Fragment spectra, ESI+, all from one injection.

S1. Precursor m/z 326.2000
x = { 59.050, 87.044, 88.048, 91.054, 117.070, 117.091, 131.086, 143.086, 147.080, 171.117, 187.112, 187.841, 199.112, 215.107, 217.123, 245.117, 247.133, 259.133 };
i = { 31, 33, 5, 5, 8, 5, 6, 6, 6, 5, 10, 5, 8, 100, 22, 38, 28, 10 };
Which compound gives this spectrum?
Small ions: 131.086 C10H11+, 117.070 C9H9+, 91.054 C7H7+, 87.044 C4H7O2+, 59.050 C3H7O+. No formula scored well. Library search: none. It comes off at 3.8 min.

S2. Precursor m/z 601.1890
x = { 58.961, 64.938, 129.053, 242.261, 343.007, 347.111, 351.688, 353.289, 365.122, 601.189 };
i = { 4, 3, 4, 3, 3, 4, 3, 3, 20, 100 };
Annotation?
Best ion formula, uncertain: C28H34NaO13+. Confidence 0.88. It comes off at 3.7 min.
Assigned peaks: m/z 129.053 C4H10NaO3+ | m/z 343.007 C14H8NaO9+ | m/z 347.111 C16H20NaO7+ | m/z 601.189 C28H34NaO13+ precursor

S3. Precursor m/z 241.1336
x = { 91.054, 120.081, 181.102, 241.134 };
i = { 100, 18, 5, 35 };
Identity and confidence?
[M+H]+ of C15H16N2O; best candidate, uncertain: 1,3-Dibenzylurea, O=C(NCc1ccccc1)NCc1ccccc1. Confidence 0.50. It comes off at 4.0 min.
Possible structures for C15H16N2O [M+H]+ (probability): 1,3-Dibenzylurea, O=C(NCc1ccccc1)NCc1ccccc1: 0.50 | not listed: 0.50
Assigned peaks: m/z 91.054 C7H7+ | m/z 120.081 C8H10N+ | m/z 181.102 C14H13+ loss of CH4N2O | m/z 241.134 C15H17N2O+ precursor

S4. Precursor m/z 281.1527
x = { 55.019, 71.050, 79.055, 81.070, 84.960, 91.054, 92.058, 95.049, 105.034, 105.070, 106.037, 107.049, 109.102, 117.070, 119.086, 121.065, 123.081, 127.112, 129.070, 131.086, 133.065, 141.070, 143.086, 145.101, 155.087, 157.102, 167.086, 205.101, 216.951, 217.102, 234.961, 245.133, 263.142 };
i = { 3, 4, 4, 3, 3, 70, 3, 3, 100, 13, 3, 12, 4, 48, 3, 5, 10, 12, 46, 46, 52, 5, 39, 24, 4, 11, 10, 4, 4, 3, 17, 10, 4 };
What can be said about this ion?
C19H21O2+; most likely C19H20O2 as [M+H]+. No structure assigned. Confidence 0.79. It comes off at 3.6 min.
Assigned peaks: m/z 79.055 C6H7+ | m/z 91.054 C7H7+ | m/z 105.034 C7H5O+ | m/z 105.070 C8H9+ | m/z 107.049 C7H7O+ | m/z 117.070 C9H9+ | m/z 121.065 C8H9O+ | m/z 123.081 C8H11O+ | m/z 127.112 C8H15O+ | m/z 129.070 C10H9+ | m/z 131.086 C10H11+ | m/z 133.065 C9H9O+ | m/z 141.070 C11H9+ | m/z 143.086 C11H11+ | m/z 145.101 C11H13+ | m/z 157.102 C12H13+ | m/z 167.086 C13H11+ | m/z 245.133 C19H17+ loss of 2 H2O

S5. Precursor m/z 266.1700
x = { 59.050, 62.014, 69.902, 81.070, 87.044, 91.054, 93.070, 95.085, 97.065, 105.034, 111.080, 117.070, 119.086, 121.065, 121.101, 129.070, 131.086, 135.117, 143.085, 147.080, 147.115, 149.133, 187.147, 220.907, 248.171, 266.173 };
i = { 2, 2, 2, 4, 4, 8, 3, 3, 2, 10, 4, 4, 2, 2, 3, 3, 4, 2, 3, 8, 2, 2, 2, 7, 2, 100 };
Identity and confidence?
Small ions: 149.133 C11H17+, 135.117 C10H15+, 131.086 C10H11+, 121.101 C9H13+, 119.086 C9H11+, 117.070 C9H9+, 95.085 C7H11+, 93.070 C7H9+, 91.054 C7H7+, 87.044 C4H7O2+, 81.070 C6H9+, 59.050 C3H7O+. Often a marker: 91.054 (benzyl or tropylium); isomers are possible. No formula scored well. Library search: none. It comes off at 3.8 min.

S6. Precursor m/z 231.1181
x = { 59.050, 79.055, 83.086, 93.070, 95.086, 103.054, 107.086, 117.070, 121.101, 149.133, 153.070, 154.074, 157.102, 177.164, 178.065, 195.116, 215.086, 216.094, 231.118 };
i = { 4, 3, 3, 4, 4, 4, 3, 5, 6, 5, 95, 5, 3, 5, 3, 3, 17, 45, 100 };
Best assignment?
Best ion formula, uncertain: C18H15+. This scan alone may not settle the call. Confidence 0.56. It comes off at 4.0 min.
Assigned peaks: m/z 93.070 C7H9+ | m/z 103.054 C8H7+ | m/z 117.070 C9H9+ | m/z 153.070 C12H9+ loss of C6H6 | m/z 215.086 C17H11+ loss of CH4 | m/z 216.094 C17H12+• | m/z 231.118 C18H15+ precursor

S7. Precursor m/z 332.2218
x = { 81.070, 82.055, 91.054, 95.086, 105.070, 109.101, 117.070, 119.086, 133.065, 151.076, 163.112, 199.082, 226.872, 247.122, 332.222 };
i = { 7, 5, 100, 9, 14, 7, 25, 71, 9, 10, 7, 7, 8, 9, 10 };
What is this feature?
Best ion formula, uncertain: C20H30NO3+. Confidence 0.88. It comes off at 4.0 min.
Assigned peaks: m/z 81.070 C6H9+ | m/z 91.054 C7H7+ | m/z 95.086 C7H11+ | m/z 105.070 C8H9+ | m/z 109.101 C8H13+ | m/z 117.070 C9H9+ | m/z 119.086 C9H11+ | m/z 133.065 C9H9O+ | m/z 151.076 C9H11O2+ | m/z 163.112 C11H15O+ | m/z 332.222 C20H30NO3+ precursor

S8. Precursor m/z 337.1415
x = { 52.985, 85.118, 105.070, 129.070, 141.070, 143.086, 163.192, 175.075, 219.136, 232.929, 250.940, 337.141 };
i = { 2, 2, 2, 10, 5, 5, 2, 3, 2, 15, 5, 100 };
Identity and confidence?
Best ion formula, uncertain: C19H22NaO4+. It comes off at 3.8 min.

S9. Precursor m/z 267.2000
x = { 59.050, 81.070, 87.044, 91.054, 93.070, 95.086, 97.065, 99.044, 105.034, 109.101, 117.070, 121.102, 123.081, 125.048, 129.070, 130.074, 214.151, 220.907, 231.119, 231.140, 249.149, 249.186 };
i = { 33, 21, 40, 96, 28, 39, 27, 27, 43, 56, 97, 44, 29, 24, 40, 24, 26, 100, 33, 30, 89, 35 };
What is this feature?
Small ions: 59.050 C3H7O+. No formula scored well. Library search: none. It comes off at 3.9 min.

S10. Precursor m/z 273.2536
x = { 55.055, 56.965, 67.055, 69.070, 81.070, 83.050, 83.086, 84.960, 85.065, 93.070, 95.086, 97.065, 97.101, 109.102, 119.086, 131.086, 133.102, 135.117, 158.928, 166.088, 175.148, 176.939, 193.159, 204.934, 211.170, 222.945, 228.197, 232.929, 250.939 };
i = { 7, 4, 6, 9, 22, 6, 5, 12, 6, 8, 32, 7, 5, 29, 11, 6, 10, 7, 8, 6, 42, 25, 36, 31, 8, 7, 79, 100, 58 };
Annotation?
Neutral losses: C2H7N to 228.197. Small ions: 97.101 C7H13+, 95.086 C7H11+, 85.065 C5H9O+, 83.086 C6H11+, 69.070 C5H9+, 67.055 C5H7+, 55.055 C4H7+. No formula scored well. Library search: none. It comes off at 4.1 min.

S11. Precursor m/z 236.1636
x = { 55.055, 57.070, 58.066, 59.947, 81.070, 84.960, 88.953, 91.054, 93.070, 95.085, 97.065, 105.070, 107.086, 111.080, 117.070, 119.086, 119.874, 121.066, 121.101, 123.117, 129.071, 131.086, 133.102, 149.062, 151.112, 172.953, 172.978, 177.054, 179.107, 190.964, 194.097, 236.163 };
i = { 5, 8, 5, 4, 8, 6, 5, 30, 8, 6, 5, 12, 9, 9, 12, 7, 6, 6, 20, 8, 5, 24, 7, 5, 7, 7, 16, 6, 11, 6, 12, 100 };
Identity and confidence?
Small ions: 151.112 C10H15O+, 133.102 C10H13+, 131.086 C10H11+, 123.117 C9H15+, 121.101 C9H13+, 119.086 C9H11+, 117.070 C9H9+, 111.080 C7H11O+, 107.086 C8H11+, 105.070 C8H9+, 97.065 C6H9O+, 95.085 C7H11+, 93.070 C7H9+, 91.054 C7H7+, 81.070 C6H9+, 58.066 C3H8N+, 57.070 C4H9+, 55.055 C4H7+. Often a marker: 91.054 (benzyl or tropylium); isomers are possible. Ranked ion formulas (unconfirmed): C14H22NO2+ 0.23. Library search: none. It comes off at 3.7 min.

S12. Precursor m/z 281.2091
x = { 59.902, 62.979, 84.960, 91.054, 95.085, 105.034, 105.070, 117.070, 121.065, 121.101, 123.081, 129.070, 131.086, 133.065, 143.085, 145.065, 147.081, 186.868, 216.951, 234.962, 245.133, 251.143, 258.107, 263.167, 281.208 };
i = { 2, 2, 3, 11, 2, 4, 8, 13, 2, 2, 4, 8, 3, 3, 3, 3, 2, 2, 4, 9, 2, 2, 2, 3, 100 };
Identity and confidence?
Small ions: 95.085 C7H11+. No formula scored well. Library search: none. It comes off at 4.0 min.

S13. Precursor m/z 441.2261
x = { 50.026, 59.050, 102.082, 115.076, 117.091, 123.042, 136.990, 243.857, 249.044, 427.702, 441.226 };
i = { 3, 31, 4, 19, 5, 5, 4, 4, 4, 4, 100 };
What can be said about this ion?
Small ions: 115.076 C6H11O2+, 59.050 C3H7O+. No formula scored well. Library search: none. It comes off at 3.8 min.

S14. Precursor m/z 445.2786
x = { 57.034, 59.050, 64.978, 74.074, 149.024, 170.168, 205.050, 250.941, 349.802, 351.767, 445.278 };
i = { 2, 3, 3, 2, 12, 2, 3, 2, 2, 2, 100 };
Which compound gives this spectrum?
C21H42NaO8+; most likely C21H42O8 as [M+Na]+. No structure assigned. Likely class: Organooxygen compounds. Another ion of the same compound would help confirm this. Confidence 0.88. It comes off at 3.7 min.
Assigned peaks: m/z 57.034 C3H5O+ | m/z 59.050 C3H7O+ | m/z 149.024 C8H5O3+ | m/z 445.278 C21H42NaO8+ precursor

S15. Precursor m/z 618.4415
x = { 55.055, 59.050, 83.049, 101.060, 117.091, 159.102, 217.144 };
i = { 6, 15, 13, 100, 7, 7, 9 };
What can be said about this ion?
Small ions: 159.102 C8H15O3+, 117.091 C6H13O2+, 101.060 C5H9O2+, 83.049 C5H7O+, 59.050 C3H7O+, 55.055 C4H7+. No formula scored well. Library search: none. It comes off at 3.9 min.

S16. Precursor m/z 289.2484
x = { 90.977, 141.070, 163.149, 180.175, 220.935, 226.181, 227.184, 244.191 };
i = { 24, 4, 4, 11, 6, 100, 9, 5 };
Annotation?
Best ion formula, uncertain: C15H33N2O3+. Confidence 0.61. It comes off at 3.8 min.
Assigned peaks: m/z 163.149 C12H19+ | m/z 180.175 C12H22N+ | m/z 226.181 C13H24NO2+ loss of C2H9NO | m/z 244.191 C13H26NO3+ loss of C2H7N

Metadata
Source: Homo sapiens
MS platform: Q Exactive
Run type: standard
Material: standard mix of compounds
Method: C18 positive ESI, Q Exactive
Project: Amerindians UrbanizationGradient
